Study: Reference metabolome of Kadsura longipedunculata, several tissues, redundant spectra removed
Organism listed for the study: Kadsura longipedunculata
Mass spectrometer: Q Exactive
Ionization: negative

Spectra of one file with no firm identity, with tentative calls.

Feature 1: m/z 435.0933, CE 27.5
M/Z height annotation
59.0125 90
61.9870 68
69.0333 56
71.0125 49
72.9919 37
83.0128 30
97.0284 39
109.0283 54
120.9955 44
121.0284 86
123.0078 87
123.0440 45
124.0157 224 C6H4O3-•
125.0234 652
137.0233 32
149.9949 387
151.0027 40
168.0056 651 C7H4O5-•
169.0132 62
177.0187 71 C9H5O4-
189.0186 76
217.0140 61
273.0978 54
313.1192 70
341.0666 247 C18H13O7- (loss of C2H6O4)
347.0219 30
417.0833 40 C20H17O10- (loss of H2O)
435.0930 999 C20H19O11- precursor
Call: Ion formula probably C20H19O11-. This spectrum alone may not be enough to confirm it.

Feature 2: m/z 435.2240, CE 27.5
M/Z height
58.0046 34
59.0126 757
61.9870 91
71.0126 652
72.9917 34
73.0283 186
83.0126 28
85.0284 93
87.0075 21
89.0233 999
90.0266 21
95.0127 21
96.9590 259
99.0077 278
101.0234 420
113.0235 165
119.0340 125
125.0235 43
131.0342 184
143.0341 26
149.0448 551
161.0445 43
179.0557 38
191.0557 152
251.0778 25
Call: Candidate ion formulas, none certain: C21H31N4O6- (89% of fragment height).

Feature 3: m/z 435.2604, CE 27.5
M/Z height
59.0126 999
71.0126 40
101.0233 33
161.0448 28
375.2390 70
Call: Candidate ion formulas, none certain: C22H35N4O5- (95% of fragment height).

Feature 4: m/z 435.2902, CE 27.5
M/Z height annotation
69.0333 10
83.0490 40
97.0647 17
105.0698 25
123.0805 97
139.0756 11 C8H11O2-
223.1488 7 C17H19-
239.1799 7 C18H23-
247.1492 6 C19H19-
263.1813 9 C20H23-
265.1592 11 C19H21O-
279.2117 8 C21H27-
281.1909 16 C20H25O-
298.1566 8
299.2019 14 C20H27O2-
333.2586 16 C25H33-
339.1974 8 C22H27O3- (loss of C7H12)
343.2432 16 C26H31- (loss of C3H8O3)
361.2535 45 C26H33O- (loss of C3H6O2)
362.2583 8
363.3056 15 C27H39- (loss of C2O3)
373.2896 23 C28H37- (loss of CH2O3)
391.3015 70 C28H39O- (loss of CO2)
392.3069 12
405.2440 13 C27H33O3- (loss of C2H6)
407.2957 20 C28H39O2- (loss of CO)
417.2801 31 C29H37O2- (loss of H2O)
435.2903 999 C29H39O3- precursor
Call: Ion formula probably C29H39O3-.

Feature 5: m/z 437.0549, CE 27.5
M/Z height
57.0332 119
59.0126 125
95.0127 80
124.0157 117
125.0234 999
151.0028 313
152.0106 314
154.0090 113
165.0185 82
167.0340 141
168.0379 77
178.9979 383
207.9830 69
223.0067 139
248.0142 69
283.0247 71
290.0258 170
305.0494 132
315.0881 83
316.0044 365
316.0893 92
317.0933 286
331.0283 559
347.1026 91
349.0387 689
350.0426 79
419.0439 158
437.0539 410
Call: Precursor loses H2O to 419.0439.

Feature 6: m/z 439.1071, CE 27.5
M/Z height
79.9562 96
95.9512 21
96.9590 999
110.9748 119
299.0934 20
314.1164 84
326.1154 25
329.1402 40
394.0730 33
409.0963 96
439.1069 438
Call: Likely formula C20H24O9S ([M-H]-, ion C20H23O9S-).

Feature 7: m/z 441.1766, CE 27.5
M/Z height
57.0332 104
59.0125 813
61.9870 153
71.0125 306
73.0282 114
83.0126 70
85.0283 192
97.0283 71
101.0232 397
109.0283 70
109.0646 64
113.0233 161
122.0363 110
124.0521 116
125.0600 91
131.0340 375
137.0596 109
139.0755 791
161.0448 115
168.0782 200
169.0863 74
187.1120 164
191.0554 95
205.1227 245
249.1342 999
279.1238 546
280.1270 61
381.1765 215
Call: Precursor loses C6H10O5 to 279.1238. Low-mass fragments fit 168.0782 C7H10N3O2-, 122.0363 C5H4N3O-.

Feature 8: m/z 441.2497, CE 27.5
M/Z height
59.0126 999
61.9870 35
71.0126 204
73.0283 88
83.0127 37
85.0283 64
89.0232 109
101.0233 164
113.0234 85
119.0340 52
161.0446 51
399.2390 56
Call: Candidate ion formulas, none certain: C24H33N4O4- (86% of fragment height).

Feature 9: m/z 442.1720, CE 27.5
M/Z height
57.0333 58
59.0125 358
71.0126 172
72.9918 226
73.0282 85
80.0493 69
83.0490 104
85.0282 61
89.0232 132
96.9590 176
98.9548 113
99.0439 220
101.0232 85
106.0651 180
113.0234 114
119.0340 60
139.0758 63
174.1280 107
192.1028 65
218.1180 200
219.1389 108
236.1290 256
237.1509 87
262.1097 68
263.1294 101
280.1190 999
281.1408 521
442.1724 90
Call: Ion formula probably C20H28NO10-.

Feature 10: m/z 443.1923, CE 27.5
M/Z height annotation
59.0125 631
71.0126 538
73.0283 166
85.0282 111
89.0233 400
96.9588 85
97.0283 105
101.0234 249
108.0570 102
111.0440 105
113.0232 106
113.0596 96
122.0360 97
125.0596 103
136.0518 93
138.0681 135 C8H10O2-•
139.0755 359 C8H11O2-
151.0756 699 C9H11O2-
152.0470 97
152.0835 360 C9H12O2-•
153.0912 112 C9H13O2-
201.1277 229 C14H17O-
203.1066 94
204.1148 435 C13H16O2-•
219.1387 754 C14H19O2-
221.1538 108 C14H21O2-
263.1290 999 C15H19O4-
401.2175 95
Call: Likely formula C21H32O10 ([M-H]-, ion C21H31O10-).
Structure candidates for C21H32O10 [M-H]-, most likely first: dihydrophaseic acid 4-O-glucoside, CC(C=CC1(O)C2(C)COC1(C)CC(OC1OC(CO)C(O)C(O)C1O)C2)=CC(=O)O (0.18); something else (0.82)

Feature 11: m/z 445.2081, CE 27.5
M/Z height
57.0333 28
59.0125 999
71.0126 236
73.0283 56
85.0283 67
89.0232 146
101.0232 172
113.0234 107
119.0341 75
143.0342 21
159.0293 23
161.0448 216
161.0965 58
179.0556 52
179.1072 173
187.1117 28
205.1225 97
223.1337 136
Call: Ion formula probably C21H33O10-. This spectrum alone may not be enough to confirm it.

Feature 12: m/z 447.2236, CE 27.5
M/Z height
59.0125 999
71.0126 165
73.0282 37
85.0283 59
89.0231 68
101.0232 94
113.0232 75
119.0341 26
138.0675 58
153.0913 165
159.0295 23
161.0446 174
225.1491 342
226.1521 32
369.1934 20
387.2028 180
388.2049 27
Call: Precursor loses C2H4O2 to 387.2028. Low-mass fragments fit 138.0675 C6H8N3O-.

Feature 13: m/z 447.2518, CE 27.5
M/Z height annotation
59.0125 34
78.9578 52
110.9841 37
185.0213 38
279.2329 999 C18H31O2-
280.2363 113
447.2513 49 C22H40O7P- precursor
Call: [M-H]- of C22H41O7P; a weak lead is CCCCCC=CCC=CCCCCCCCC(=O)OCC(O)COP(=O)(O)OC or something close to it. Class: Glycerophospholipids.
Structure candidates for C22H41O7P [M-H]-, most likely first: CCCCCC=CCC=CCCCCCCCC(=O)OCC(O)COP(=O)(O)OC (0.55); CCCCCC=CCC=CCCCCCCCC(=O)OC(CO)COP(=O)(O)OC (in silico) (0.06); something else (0.39)

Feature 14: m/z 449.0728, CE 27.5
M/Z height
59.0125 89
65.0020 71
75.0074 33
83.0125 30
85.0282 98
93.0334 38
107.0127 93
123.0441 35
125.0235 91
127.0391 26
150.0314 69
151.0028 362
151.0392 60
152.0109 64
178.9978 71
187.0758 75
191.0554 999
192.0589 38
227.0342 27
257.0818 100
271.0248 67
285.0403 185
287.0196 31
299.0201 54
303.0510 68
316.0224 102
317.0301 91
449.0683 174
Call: Likely formula C20H18O12 ([M-H]-, ion C20H17O12-).

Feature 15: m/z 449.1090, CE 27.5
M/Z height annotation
59.0126 57
81.0334 96
83.0127 48
95.0490 58
97.0282 75
99.0440 42
107.0128 37
123.0439 81
125.0234 246
133.0286 55 C8H5O2-
137.0235 58 C7H5O3-
149.0236 38
165.0182 70
166.0265 107 C8H6O4-•
167.0342 238 C8H7O4-
177.0183 44
177.0546 37
197.0453 51 C9H9O5-
259.0612 86 C14H11O5-
287.0562 41 C15H11O6-
301.0721 260 C16H13O6-
329.0667 999 C17H13O7-
330.0691 118
331.0820 74 C17H15O7-
359.0770 342 C18H15O8- (loss of C3H6O3)
360.0816 43
431.0984 46 C21H19O10- (loss of H2O)
449.1091 301 C21H21O11- precursor
Call: [M-H]- of C21H22O11; probably O=C1c2c(cc(O)c(C3OC(CO)C(O)C(O)C3O)c2O)OC(c2ccc(O)cc2)C1O or a near isomer.
Structure candidates for C21H22O11 [M-H]-, most likely first: O=C1c2c(cc(O)c(C3OC(CO)C(O)C(O)C3O)c2O)OC(c2ccc(O)cc2)C1O (0.08); O=C1c2c(O)cc(O)c(C3OC(CO)C(O)C(O)C3O)c2OC(c2ccc(O)cc2)C1O (0.05); something else (0.87)

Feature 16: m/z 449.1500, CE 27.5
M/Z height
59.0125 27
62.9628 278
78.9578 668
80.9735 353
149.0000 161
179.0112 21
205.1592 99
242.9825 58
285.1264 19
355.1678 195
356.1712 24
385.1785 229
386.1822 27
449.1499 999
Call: Likely formula C19H32O8P2 ([M-H]-, ion C19H31O8P2-).

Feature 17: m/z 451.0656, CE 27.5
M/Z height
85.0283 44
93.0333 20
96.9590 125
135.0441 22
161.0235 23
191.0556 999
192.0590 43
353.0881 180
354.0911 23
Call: Precursor loses H3PO4 to 353.0881. Candidate ion formulas, none certain: C17H16N4O9P- (78% of fragment height).

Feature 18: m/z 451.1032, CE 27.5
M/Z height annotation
109.0284 321
123.0440 156
133.0287 52 C8H5O2-
145.0285 21
147.0441 46
151.0390 81
161.0235 102 C9H5O3-
162.0316 30
163.0390 27
177.0185 343 C9H5O4-
178.0220 20
187.0397 31
189.0186 650
190.0258 176
191.0343 120 C10H7O4-
203.0344 64 C11H7O4-
216.0058 102
217.0137 392
218.0189 51
219.0293 145 C11H7O5-
231.0296 128 C12H7O5-
281.0454 42 C16H9O5-
297.0773 20
299.0565 47 C16H11O6-
341.0664 999 C18H13O7-
342.0700 124
451.1036 190 C24H19O9- precursor
Call: Likely formula C24H20O9 ([M-H]-, ion C24H19O9-).
Structure candidates for C24H20O9 [M-H]-, most likely first: Cinchonain-Ib, O=C1CC(c2ccc(O)c(O)c2)c2c(cc(O)c3c2OC(c2ccc(O)c(O)c2)C(O)C3)O1 (0.30); cinchonain Id, O=C1CC(c2ccc(O)c(O)c2)c2c(O)cc3c(c2O1)CC(O)C(c1ccc(O)c(O)c1)O3 (0.21); O=C1CC(c2ccc(O)c(O)c2)c2c(cc3c(c2O)CC(O)C(c2ccc(O)c(O)c2)O3)O1 (0.05); something else (0.44)

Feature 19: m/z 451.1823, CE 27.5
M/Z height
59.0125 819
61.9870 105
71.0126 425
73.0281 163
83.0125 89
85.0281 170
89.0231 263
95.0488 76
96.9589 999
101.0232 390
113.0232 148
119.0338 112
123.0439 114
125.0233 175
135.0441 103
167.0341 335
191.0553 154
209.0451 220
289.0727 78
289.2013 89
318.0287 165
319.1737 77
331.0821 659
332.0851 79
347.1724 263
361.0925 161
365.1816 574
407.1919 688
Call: Ion formula probably C19H31O12-.
